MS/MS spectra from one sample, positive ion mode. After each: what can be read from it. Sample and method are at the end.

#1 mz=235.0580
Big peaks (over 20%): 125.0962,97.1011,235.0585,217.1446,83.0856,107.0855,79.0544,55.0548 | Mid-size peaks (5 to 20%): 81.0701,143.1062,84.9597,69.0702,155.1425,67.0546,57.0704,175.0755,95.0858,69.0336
Fragments with one fitting formula: 107.0855 C8H11+, 95.0858 C7H11+, 83.0856 C6H11+, 81.0701 C6H9+, 79.0544 C6H7+, 69.0702 C5H9+, 69.0336 C4H5O+, 67.0546 C5H7+, 57.0704 C4H9+, 55.0548 C4H7+. Formula: undetermined. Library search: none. Observed at 162 s.

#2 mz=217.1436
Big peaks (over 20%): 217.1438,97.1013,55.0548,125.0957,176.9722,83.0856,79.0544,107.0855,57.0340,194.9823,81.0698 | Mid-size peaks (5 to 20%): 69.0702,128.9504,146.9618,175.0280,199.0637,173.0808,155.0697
Tentatively the lipid MG 8:0;O (C11H22O5, [M+H-H2O]+). Confidence 0.76. Observed at 163 s.
Assigned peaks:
- 55.0548 = C4H7+
- 57.0340 = C3H5O+
- 69.0702 = C5H9+
- 79.0544 = C6H7+
- 81.0698 = C6H9+
- 83.0856 = C6H11+
- 97.1013 = C7H13+
- 107.0855 = C8H11+
- 125.0957 = C8H13O+
- 155.0697 = C8H11O3+
- 173.0808 = C8H13O4+
- 217.1438 = precursor

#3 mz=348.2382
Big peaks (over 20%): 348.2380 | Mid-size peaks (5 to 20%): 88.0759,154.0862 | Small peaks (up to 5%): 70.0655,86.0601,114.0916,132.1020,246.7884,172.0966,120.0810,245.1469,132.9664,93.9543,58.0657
Tentative formulas, best first: C17H34NO6+ (score 0.76, explains 76%). Under C17H34NO6+: main product ions: 172.0966 C8H14NO3+, 154.0862 C8H12NO2+. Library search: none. Observed at 164 s.

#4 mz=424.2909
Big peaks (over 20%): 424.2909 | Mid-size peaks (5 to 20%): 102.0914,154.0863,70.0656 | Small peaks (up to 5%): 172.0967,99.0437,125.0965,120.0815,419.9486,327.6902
Tentative formulas, best first: C20H42NO8+ (score 0.76, explains 85%). Under C20H42NO8+: fragment formulas: 172.0967 C8H14NO3+, 154.0863 C8H12NO2+, 125.0965 C8H13O+, 99.0437 C5H7O2+. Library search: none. Observed at 171 s.

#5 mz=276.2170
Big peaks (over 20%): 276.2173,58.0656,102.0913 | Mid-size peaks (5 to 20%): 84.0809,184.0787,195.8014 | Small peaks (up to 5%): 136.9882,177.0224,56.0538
Ion formula probably C14H30NO4+. Confidence 0.51. Observed at 180 s.
Structure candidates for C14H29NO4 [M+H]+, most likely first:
- 13-butyl-1,4,7,10-tetraoxa-13-azacyclopentadecane, CCCCN1CCOCCOCCOCCOCC1 20%
- other 80%
Assigned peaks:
- 58.0656 = C3H8N+
- 84.0809 = C5H10N+
- 102.0913 = C5H12NO+
- 276.2173 = precursor

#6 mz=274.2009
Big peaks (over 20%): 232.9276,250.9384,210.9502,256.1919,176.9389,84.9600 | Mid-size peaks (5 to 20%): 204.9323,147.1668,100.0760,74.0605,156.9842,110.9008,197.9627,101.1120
Reads as inorganic or metal-containing ion. Confidence 0.80. Observed at 187 s.

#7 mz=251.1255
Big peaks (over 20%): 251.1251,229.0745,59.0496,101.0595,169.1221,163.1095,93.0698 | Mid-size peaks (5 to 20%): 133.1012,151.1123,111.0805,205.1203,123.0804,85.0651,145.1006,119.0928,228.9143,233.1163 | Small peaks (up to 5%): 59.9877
Ion formula probably C12H20NaO4+. This spectrum alone may not be enough to confirm it. Confidence 0.51. Observed at 188 s.
Assigned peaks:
- 59.0496 = C3H7O+
- 85.0651 = C5H9O+
- 93.0698 = C7H9+
- 101.0595 = C5H9O2+
- 111.0805 = C7H11O+
- 123.0804 = C8H11O+
- 133.1012 = C10H13+
- 145.1006 = C11H13+
- 151.1123 = C10H15O+
- 163.1095 = C9H16NaO+
- 169.1221 = C10H17O2+
- 205.1203 = C11H18NaO2+
- 251.1251 = precursor

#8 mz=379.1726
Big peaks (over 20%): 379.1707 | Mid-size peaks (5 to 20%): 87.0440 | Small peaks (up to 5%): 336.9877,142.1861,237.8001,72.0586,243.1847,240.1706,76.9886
The ion is C18H28NaO7+. This ion alone may not settle the call. Observed at 214 s.

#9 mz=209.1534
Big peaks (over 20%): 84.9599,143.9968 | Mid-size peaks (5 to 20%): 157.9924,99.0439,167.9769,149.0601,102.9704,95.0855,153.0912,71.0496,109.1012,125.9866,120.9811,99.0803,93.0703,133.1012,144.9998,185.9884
The ion is C13H21O2+. This ion alone may not settle the call. Much of the strong signal is not assigned to this ion. Observed at 215 s.

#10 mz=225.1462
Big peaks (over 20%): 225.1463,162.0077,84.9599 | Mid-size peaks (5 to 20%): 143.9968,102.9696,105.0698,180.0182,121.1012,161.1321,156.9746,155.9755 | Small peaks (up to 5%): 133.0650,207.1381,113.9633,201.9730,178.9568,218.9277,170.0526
Fragments with one fitting formula: 161.1321 C12H17+. Formula: undetermined. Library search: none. Observed at 217 s.

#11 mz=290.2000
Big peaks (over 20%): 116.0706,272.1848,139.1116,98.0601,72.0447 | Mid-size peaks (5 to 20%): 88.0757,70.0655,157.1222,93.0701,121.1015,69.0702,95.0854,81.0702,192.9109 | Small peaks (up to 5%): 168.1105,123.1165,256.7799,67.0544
Fragments with one fitting formula: 95.0854 C7H11+, 88.0757 C4H10NO+, 81.0702 C6H9+, 72.0447 C3H6NO+, 70.0655 C4H8N+, 69.0702 C5H9+. Formula: undetermined. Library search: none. Observed at 218 s.

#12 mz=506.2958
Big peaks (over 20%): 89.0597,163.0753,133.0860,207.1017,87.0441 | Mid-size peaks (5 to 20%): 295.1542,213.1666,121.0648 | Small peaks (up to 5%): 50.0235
Tentatively CC(=O)c1ccc(OCCOCCOCCOCCOCCOCCOCCOCCO)cc1 or a related isomer (C24H40O10, [M+NH4]+). Confidence 0.50. Observed at 229 s.
Structure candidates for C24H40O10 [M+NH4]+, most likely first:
- CC(=O)c1ccc(OCCOCCOCCOCCOCCOCCOCCOCCO)cc1 31%
- other 69%
Assigned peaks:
- 87.0441 = C4H7O2+
- 89.0597 = C4H9O2+
- 121.0648 = C8H9O+
- 133.0860 = C6H13O3+
- 163.0753 = C10H11O2+
- 207.1017 = C12H15O3+

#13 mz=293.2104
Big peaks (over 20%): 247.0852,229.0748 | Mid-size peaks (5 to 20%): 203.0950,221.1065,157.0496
Ion formula probably C18H29O3+. This ion alone may not settle the call. Much of the strong signal is not assigned to this ion. Observed at 232 s.

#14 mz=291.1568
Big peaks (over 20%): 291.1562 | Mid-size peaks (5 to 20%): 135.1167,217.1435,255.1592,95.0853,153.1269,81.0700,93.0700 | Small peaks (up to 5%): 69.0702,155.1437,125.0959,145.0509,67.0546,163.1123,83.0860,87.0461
Ion formula probably C15H24NaO4+. Confidence 0.61. Observed at 234 s.
Assigned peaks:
- 67.0546 = C5H7+
- 69.0702 = C5H9+
- 81.0700 = C6H9+
- 83.0860 = C6H11+
- 93.0700 = C7H9+
- 95.0853 = C7H11+
- 125.0959 = C8H13O+
- 135.1167 = C10H15+
- 153.1269 = C10H17O+
- 155.1437 = C10H19O+
- 163.1123 = C11H15O+
- 217.1435 = C11H21O4+
- 255.1592 = C14H23O4+
- 291.1562 = precursor

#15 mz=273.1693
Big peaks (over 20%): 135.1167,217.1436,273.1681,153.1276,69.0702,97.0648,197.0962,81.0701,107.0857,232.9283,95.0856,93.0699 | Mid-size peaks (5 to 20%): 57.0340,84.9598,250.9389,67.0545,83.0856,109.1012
Ion C14H25O5+, likely [M+H]+ of C14H24O5; structure open. Confidence 0.84. Observed at 234 s.
Assigned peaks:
- 57.0340 = C3H5O+
- 67.0545 = C5H7+
- 69.0702 = C5H9+
- 81.0701 = C6H9+
- 83.0856 = C6H11+
- 93.0699 = C7H9+
- 95.0856 = C7H11+
- 97.0648 = C6H9O+
- 107.0857 = C8H11+
- 109.1012 = C8H13+
- 135.1167 = C10H15+
- 153.1276 = C10H17O+
- 217.1436 = C11H21O4+
- 273.1681 = precursor

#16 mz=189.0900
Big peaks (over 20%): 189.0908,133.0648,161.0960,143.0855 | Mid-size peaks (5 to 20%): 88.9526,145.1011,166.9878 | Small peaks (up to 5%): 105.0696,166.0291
Ion C12H13O2+, likely [M+H]+ of C12H12O2; structure open. Confidence 0.84. Observed at 251 s.
Assigned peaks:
- 105.0696 = C8H9+
- 133.0648 = C9H9O+
- 143.0855 = C11H11+
- 145.1011 = C11H13+
- 161.0960 = C11H13O+
- 189.0908 = precursor

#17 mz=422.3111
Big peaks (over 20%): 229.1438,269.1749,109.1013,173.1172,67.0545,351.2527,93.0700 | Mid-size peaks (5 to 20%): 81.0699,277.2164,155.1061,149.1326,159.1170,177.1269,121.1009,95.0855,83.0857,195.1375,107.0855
Likely the lipid MG 18:1;O3 (C21H40O7, [M+NH4]+). Confidence 0.71. Observed at 252 s.
Assigned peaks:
- 67.0545 = C5H7+
- 81.0699 = C6H9+
- 83.0857 = C6H11+
- 93.0700 = C7H9+
- 95.0855 = C7H11+
- 107.0855 = C8H11+
- 109.1013 = C8H13+
- 121.1009 = C9H13+
- 149.1326 = C11H17+
- 155.1061 = C9H15O2+
- 159.1170 = C12H15+
- 173.1172 = C9H17O3+
- 177.1269 = C12H17O+
- 195.1375 = C12H19O2+
- 229.1438 = C12H21O4+
- 277.2164 = C18H29O2+
- 351.2527 = C21H35O4+

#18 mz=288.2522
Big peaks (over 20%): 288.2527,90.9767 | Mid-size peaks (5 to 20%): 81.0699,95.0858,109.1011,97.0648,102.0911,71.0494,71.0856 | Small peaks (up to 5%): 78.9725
Fragments with one fitting formula: 81.0699 C6H9+, 71.0856 C5H11+, 71.0494 C4H7O+. Formula: undetermined. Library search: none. Observed at 252 s.

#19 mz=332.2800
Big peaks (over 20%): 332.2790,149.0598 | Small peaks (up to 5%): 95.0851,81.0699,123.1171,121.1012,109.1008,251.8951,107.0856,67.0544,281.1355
Ion C18H38NO4+, likely [M+NH4]+ of C18H34O4; structure open. Observed at 255 s.

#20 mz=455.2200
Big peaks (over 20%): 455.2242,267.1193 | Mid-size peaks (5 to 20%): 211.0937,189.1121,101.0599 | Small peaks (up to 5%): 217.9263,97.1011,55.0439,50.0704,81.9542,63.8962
Fragments with one fitting formula: 101.0599 C5H9O2+, 97.1011 C7H13+. Formula: undetermined. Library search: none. Observed at 274 s.

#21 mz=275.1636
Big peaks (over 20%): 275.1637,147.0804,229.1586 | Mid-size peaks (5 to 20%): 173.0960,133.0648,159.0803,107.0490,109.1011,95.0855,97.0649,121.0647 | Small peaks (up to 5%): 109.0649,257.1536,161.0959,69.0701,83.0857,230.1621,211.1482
Tentatively Podocarpic acid, CC1(C(=O)O)CCCC2(C)c3cc(O)ccc3CCC12 (C17H22O3, [M+H]+). Class: Prenol lipids. Confidence 0.63. Observed at 276 s.
Structure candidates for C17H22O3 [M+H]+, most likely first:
- Podocarpic acid, CC1(C(=O)O)CCCC2(C)c3cc(O)ccc3CCC12 63%
- 13-Hydroxy-8,11,13-podocarpatrien-18-oic acid, CC1(C(=O)O)CCCC2(C)c3ccc(O)cc3CCC12 9%
- CC12CCC(=O)C=C1CCC1C2=CCCC1(C)C(=O)O 7%
- other 21%
Assigned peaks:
- 69.0701 = C5H9+
- 83.0857 = C6H11+
- 95.0855 = C7H11+
- 97.0649 = C6H9O+
- 107.0490 = C7H7O+
- 109.0649 = C7H9O+
- 109.1011 = C8H13+
- 121.0647 = C8H9O+
- 133.0648 = C9H9O+
- 147.0804 = C10H11O+
- 159.0803 = C11H11O+
- 161.0959 = C11H13O+
- 173.0960 = C12H13O+
- 211.1482 = C16H19+
- 229.1586 = C16H21O+
- 257.1536 = C17H21O2+
- 275.1637 = precursor

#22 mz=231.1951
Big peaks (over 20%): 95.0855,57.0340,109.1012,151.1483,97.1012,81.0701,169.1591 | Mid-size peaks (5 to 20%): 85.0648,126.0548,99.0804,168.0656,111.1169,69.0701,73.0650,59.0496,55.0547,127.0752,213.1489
Ion C13H27O3+, likely [M+H]+ of C13H26O3; structure open. Confidence 0.78. Observed at 276 s.
Assigned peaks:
- 55.0547 = C4H7+
- 57.0340 = C3H5O+
- 59.0496 = C3H7O+
- 69.0701 = C5H9+
- 73.0650 = C4H9O+
- 81.0701 = C6H9+
- 85.0648 = C5H9O+
- 95.0855 = C7H11+
- 97.1012 = C7H13+
- 99.0804 = C6H11O+
- 109.1012 = C8H13+
- 111.1169 = C8H15+
- 127.0752 = C7H11O2+
- 151.1483 = C11H19+
- 169.1591 = C11H21O+

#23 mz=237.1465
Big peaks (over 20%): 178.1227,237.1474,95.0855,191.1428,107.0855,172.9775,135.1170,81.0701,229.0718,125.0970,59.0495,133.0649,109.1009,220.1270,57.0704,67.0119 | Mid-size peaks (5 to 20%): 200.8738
Fragments with one fitting formula: 125.0970 C8H13O+, 109.1009 C8H13+, 95.0855 C7H11+, 81.0701 C6H9+, 59.0495 C3H7O+, 57.0704 C4H9+. Formula: undetermined. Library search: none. Observed at 283 s.

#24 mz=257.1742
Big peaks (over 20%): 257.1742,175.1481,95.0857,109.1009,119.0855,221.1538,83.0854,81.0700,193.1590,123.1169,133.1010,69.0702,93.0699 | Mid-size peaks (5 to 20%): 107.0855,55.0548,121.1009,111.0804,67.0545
Likely the lipid FA 14:2;O2 (C14H24O4, [M+H]+). Confidence 0.71. Observed at 291 s.
Assigned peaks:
- 55.0548 = C4H7+
- 67.0545 = C5H7+
- 69.0702 = C5H9+
- 81.0700 = C6H9+
- 83.0854 = C6H11+
- 93.0699 = C7H9+
- 95.0857 = C7H11+
- 107.0855 = C8H11+
- 109.1009 = C8H13+
- 111.0804 = C7H11O+
- 119.0855 = C9H11+
- 121.1009 = C9H13+
- 123.1169 = C9H15+
- 133.1010 = C10H13+
- 175.1481 = C13H19+
- 193.1590 = C13H21O+
- 221.1538 = C14H21O2+
- 257.1742 = precursor

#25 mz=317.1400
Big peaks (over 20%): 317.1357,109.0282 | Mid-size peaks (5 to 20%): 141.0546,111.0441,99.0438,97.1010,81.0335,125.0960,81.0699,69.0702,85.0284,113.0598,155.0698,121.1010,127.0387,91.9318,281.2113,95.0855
Fragments with one fitting formula: 121.1010 C9H13+, 97.1010 C7H13+, 95.0855 C7H11+, 85.0284 C4H5O2+, 81.0699 C6H9+, 69.0702 C5H9+. Tentative formulas, best first: C15H25O5S+ (score 0.18, explains 92%). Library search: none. Observed at 309 s.

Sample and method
Organism or sample type: Homo sapiens
MS platform: Q Exactive
Preparation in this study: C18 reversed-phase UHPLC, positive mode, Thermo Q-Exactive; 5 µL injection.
Study design: Human samples (likely saliva cortisol series) collected at several times of day and profiled by untargeted LC-MS as part of a SEED project. The design supports comparing collection time points within the same subject.
Time: 10:00
Method: C18 reversed-phase, positive mode, Q Exactive
Data set: SEED - - part 1 Jan 2018
